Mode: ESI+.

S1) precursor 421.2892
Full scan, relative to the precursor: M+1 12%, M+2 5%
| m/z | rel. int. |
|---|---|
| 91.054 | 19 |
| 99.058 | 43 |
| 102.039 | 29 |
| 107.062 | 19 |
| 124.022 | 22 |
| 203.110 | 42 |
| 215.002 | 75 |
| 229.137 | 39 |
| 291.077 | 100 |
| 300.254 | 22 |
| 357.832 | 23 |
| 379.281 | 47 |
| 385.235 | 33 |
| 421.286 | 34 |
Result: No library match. No confident formula. Losses from the precursor: C2H2O to 379.281. RT = 11.4 min CE 15.

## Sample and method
Mass spectrometer: Waters SYNAPT G2-S
